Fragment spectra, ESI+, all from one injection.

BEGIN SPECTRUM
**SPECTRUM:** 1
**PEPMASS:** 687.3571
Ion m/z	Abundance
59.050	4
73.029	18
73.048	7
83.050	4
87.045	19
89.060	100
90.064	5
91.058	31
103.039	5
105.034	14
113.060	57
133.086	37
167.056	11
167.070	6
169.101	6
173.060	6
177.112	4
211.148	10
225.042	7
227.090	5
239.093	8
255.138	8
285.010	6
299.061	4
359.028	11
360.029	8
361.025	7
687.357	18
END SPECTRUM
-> Best ion formula, uncertain: C32H56NaO14+. The call may need more than this one scan. (p = 0.59). Eluted at 5.3 min.
Chance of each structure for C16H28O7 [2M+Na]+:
  CC1CCC(C(C)C)C(OC2OC(C(=O)O)C(O)C(O)C2O)C1, p=30%
  other, p=70%
Annotated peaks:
  687.357 C32H56NaO14+ precursor
  239.093 C12H15O5+
  227.090 C9H16NaO5+
  225.042 C10H9O6+
  177.112 C8H17O4+
  169.101 C13H13+
  167.056 C5H11O6+
  113.060 C6H9O2+
  105.034 C7H5O+
  103.039 C4H7O3+
  89.060 C4H9O2+
  87.045 C4H7O2+
  73.029 C3H5O2+
  59.050 C3H7O+

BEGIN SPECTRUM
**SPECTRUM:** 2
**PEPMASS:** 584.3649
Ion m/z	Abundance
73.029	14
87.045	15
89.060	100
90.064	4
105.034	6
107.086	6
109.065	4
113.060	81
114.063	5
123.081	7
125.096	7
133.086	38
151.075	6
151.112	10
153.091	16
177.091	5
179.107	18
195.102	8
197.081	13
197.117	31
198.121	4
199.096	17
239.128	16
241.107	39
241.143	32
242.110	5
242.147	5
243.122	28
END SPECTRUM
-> By mass alone: 89.060 C4H9O2+, 87.045 C4H7O2+, 73.029 C3H5O2+. Commonly read as 89.060 (polyethylene glycol unit), though other structures fit. Formula candidates: C27H54NO12+ 0.10. Eluted at 5.3 min.

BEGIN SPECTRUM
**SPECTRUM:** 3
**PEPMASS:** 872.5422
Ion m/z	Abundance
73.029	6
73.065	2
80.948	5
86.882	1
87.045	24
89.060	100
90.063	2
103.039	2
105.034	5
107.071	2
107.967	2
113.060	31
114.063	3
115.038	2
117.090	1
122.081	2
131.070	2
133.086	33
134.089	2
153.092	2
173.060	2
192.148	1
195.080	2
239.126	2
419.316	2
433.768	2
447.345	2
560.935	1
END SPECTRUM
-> Tentatively OCCOCCOCCOCCOCCOCCOCCOCCOCCOCCOCCOCCOCCOCCOCCOCCOCCOCCOCCO (C38H78O20, [M+NH4]+). Likely class: Organooxygen compounds. (p = 0.70). Eluted at 5.4 min.
Chance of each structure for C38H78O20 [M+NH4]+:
  OCCOCCOCCOCCOCCOCCOCCOCCOCCOCCOCCOCCOCCOCCOCCOCCOCCOCCOCCO, p=70%
  other, p=30%
Annotated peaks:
  113.060 C6H9O2+
  105.034 C7H5O+
  89.060 C4H9O2+
  87.045 C4H7O2+
  73.029 C3H5O2+

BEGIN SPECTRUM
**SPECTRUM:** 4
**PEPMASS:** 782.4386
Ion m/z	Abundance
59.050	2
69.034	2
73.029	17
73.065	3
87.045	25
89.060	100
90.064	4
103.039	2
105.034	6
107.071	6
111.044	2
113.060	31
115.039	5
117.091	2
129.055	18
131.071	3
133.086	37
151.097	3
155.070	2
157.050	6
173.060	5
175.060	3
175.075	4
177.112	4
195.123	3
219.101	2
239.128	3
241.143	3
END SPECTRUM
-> By mass alone: 107.071 C4H11O3+, 89.060 C4H9O2+, 87.045 C4H7O2+, 73.029 C3H5O2+. Commonly read as 89.060 (polyethylene glycol unit), though other structures fit. Eluted at 5.4 min.

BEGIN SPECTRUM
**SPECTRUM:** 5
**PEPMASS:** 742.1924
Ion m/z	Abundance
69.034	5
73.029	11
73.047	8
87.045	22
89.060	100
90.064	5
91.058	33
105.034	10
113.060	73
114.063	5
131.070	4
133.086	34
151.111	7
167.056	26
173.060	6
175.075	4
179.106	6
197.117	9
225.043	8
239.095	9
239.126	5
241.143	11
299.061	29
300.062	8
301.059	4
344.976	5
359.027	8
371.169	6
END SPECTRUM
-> By mass alone: 89.060 C4H9O2+, 87.045 C4H7O2+, 73.029 C3H5O2+. Commonly read as 89.060 (polyethylene glycol unit), though other structures fit. Eluted at 5.4 min.

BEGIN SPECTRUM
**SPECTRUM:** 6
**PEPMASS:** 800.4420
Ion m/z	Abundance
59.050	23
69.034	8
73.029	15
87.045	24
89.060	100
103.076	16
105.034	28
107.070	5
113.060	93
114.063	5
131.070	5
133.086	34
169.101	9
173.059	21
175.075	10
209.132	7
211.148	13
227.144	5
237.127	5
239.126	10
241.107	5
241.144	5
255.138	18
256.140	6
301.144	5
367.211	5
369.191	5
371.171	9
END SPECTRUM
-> By mass alone: 89.060 C4H9O2+, 87.045 C4H7O2+, 73.029 C3H5O2+, 59.050 C3H7O+. Commonly read as 89.060 (polyethylene glycol unit), though other structures fit. Eluted at 5.4 min.

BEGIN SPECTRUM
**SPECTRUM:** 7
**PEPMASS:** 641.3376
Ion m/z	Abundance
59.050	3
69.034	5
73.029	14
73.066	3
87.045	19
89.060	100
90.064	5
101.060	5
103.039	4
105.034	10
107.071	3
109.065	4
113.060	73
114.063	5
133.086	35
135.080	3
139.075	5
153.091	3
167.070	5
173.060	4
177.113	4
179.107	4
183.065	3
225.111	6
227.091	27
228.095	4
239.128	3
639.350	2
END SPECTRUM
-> By mass alone: 89.060 C4H9O2+, 87.045 C4H7O2+, 73.029 C3H5O2+. Commonly read as 89.060 (polyethylene glycol unit), though other structures fit. Formula candidates: C29H53O15+ 0.15. Eluted at 5.4 min.

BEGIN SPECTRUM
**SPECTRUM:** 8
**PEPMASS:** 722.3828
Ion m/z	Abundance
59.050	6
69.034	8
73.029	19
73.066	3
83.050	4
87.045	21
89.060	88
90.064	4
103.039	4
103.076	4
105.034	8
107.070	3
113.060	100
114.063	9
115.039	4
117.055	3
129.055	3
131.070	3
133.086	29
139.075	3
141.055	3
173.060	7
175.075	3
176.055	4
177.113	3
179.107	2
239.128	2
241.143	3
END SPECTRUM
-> By mass alone: 89.060 C4H9O2+, 87.045 C4H7O2+, 73.029 C3H5O2+, 59.050 C3H7O+. Commonly read as 89.060 (polyethylene glycol unit), though other structures fit. Eluted at 5.4 min.

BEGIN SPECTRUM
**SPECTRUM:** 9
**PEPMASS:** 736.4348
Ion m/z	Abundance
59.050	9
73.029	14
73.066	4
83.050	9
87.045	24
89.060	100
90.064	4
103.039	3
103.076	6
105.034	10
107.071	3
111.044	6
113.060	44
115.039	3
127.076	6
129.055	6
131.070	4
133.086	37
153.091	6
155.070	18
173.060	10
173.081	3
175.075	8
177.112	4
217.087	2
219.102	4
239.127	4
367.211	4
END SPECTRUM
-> C32H66NO17+; most likely C32H62O17 as [M+NH4]+. No structure assigned. (p = 0.82). Eluted at 5.4 min.
Chance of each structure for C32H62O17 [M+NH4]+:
  OCCOCCOCCOCCOCCOCCOCCOC1COC2C(OCCOCCOCCOCCOCCOCCO)COC12 (in silico), p=12%
  other, p=88%
Annotated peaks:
  239.127 C13H19O4+
  175.075 C11H11O2+
  155.070 C8H11O3+
  153.091 C9H13O2+
  131.070 C6H11O3+
  129.055 C6H9O3+
  127.076 C7H11O2+
  113.060 C6H9O2+
  111.044 C6H7O2+
  105.034 C7H5O+
  103.076 C5H11O2+
  89.060 C4H9O2+
  87.045 C4H7O2+
  83.050 C5H7O+
  73.029 C3H5O2+
  59.050 C3H7O+

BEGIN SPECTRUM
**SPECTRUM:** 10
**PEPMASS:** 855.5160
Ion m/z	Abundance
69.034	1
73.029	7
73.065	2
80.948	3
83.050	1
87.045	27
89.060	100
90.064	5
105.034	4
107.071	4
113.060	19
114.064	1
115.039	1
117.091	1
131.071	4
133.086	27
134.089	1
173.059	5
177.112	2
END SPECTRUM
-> Best ion formula, uncertain: C38H79O20+. (p = 0.54). Eluted at 5.4 min.
Chance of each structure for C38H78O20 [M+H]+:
  OCCOCCOCCOCCOCCOCCOCCOCCOCCOCCOCCOCCOCCOCCOCCOCCOCCOCCOCCO, p=39%
  other, p=61%
Annotated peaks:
  113.060 C6H9O2+
  105.034 C7H5O+
  89.060 C4H9O2+
  87.045 C4H7O2+
  73.029 C3H5O2+

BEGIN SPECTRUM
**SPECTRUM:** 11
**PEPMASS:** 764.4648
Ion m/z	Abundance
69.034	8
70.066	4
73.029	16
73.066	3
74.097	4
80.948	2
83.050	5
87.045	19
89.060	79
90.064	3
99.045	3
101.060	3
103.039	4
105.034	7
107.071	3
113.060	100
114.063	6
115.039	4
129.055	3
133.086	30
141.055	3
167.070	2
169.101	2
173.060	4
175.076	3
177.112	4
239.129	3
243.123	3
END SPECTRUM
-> [M+NH4]+ of C34H66O17; a weak lead is C=C(C)C(=O)OCCOCCOCCOCCOCCOCCOCCOCCOCCOCCOCCOCCOCCOCCOCCO or something close to it. (p = 0.52). Eluted at 5.4 min.
Chance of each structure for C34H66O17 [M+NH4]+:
  C=C(C)C(=O)OCCOCCOCCOCCOCCOCCOCCOCCOCCOCCOCCOCCOCCOCCOCCO, p=36%
  other, p=64%
Annotated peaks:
  113.060 C6H9O2+
  105.034 C7H5O+
  89.060 C4H9O2+
  87.045 C4H7O2+
  83.050 C5H7O+
  73.029 C3H5O2+
  69.034 C4H5O+

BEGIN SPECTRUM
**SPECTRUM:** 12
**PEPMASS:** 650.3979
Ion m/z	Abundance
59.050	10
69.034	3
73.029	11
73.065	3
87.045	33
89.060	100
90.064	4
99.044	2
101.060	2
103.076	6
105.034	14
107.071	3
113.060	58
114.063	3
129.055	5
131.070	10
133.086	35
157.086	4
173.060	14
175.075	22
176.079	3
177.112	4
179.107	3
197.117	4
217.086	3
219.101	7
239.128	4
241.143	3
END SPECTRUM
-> Best ion formula, uncertain: C28H60NO15+. This ion alone may not settle the call. (p = 0.76). Eluted at 5.5 min.
Annotated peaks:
  239.128 C13H19O4+
  219.101 C13H15O3+
  175.075 C11H11O2+
  131.070 C6H11O3+
  129.055 C6H9O3+
  113.060 C6H9O2+
  105.034 C7H5O+
  103.076 C5H11O2+
  89.060 C4H9O2+
  87.045 C4H7O2+
  73.029 C3H5O2+
  59.050 C3H7O+

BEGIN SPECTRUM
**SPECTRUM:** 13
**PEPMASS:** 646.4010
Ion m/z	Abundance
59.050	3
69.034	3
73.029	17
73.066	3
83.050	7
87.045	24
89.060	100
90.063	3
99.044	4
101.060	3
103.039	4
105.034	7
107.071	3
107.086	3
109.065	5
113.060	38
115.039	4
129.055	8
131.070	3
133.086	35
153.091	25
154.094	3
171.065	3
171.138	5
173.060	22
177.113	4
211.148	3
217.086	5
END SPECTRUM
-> By mass alone: 89.060 C4H9O2+, 87.045 C4H7O2+, 73.029 C3H5O2+. Commonly read as 89.060 (polyethylene glycol unit), though other structures fit. Eluted at 5.5 min.

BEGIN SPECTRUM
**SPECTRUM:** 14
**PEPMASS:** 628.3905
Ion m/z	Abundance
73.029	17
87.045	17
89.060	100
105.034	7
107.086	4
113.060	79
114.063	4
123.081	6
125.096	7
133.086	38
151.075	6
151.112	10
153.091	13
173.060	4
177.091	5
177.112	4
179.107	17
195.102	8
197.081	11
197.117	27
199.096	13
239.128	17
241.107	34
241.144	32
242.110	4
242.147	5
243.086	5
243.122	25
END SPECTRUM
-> Best ion formula, uncertain: C29H58NO13+. (p = 0.59). Eluted at 5.5 min.
Annotated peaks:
  243.122 C12H19O5+
  243.086 C11H15O6+
  241.144 C13H21O4+
  241.107 C12H17O5+
  239.128 C13H19O4+
  199.096 C10H15O4+
  197.117 C11H17O3+
  197.081 C10H13O4+
  195.102 C11H15O3+
  179.107 C11H15O2+
  177.112 C8H17O4+
  177.091 C11H13O2+
  153.091 C9H13O2+
  151.112 C10H15O+
  151.075 C9H11O2+
  125.096 C8H13O+
  123.081 C8H11O+
  113.060 C6H9O2+
  107.086 C8H11+
  105.034 C7H5O+
  89.060 C4H9O2+
  87.045 C4H7O2+
  73.029 C3H5O2+

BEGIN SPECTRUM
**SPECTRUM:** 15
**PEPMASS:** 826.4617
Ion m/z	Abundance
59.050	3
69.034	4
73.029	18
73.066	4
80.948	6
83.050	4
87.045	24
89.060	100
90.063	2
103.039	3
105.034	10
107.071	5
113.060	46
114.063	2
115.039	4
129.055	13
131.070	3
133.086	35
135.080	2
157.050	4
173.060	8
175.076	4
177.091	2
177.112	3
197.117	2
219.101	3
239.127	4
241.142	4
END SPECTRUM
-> By mass alone: 89.060 C4H9O2+, 87.045 C4H7O2+, 73.029 C3H5O2+. Commonly read as 89.060 (polyethylene glycol unit), though other structures fit. Eluted at 5.5 min.

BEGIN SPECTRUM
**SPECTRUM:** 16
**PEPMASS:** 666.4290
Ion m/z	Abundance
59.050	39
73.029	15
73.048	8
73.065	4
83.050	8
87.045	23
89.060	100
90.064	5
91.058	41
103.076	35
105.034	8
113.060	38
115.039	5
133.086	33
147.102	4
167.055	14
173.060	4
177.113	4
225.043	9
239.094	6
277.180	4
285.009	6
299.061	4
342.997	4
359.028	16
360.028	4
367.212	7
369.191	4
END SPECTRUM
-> By mass alone: 89.060 C4H9O2+, 87.045 C4H7O2+, 73.029 C3H5O2+, 59.050 C3H7O+. Commonly read as 89.060 (polyethylene glycol unit), though other structures fit. Eluted at 5.5 min.

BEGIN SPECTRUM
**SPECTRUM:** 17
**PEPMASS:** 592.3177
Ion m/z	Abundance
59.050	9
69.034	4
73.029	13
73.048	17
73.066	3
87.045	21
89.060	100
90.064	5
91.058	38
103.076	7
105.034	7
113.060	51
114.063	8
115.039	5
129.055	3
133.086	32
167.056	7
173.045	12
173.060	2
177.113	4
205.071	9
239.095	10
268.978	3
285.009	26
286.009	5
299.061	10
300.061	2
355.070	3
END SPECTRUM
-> By mass alone: 89.060 C4H9O2+, 87.045 C4H7O2+, 73.029 C3H5O2+, 59.050 C3H7O+. Commonly read as 89.060 (polyethylene glycol unit), though other structures fit. Eluted at 5.5 min.

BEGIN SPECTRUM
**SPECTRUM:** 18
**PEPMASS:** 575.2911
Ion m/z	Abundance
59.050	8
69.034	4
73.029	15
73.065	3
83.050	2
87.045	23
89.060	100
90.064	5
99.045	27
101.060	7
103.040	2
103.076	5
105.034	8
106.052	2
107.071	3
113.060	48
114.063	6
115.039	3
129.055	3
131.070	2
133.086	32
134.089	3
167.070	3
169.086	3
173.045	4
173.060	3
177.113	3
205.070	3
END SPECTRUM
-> By mass alone: 89.060 C4H9O2+, 87.045 C4H7O2+, 73.029 C3H5O2+, 59.050 C3H7O+. Commonly read as 89.060 (polyethylene glycol unit), though other structures fit. Formula candidates: C24H47O15+ 0.11. Eluted at 5.5 min.

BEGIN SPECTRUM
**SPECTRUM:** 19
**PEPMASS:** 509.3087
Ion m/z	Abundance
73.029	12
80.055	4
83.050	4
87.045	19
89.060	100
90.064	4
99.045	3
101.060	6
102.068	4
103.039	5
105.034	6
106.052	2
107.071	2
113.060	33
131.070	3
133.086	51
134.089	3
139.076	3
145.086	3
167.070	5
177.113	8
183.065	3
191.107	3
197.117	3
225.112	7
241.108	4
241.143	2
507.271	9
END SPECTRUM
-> By mass alone: 89.060 C4H9O2+, 87.045 C4H7O2+, 73.029 C3H5O2+. Commonly read as 89.060 (polyethylene glycol unit), though other structures fit. Formula candidates: C28H45O8+ 0.17. Eluted at 5.5 min.

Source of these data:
Sample origin: Theonella swinhoei
Acquired on: Q Exactive
Strain: yellow chemotype
Data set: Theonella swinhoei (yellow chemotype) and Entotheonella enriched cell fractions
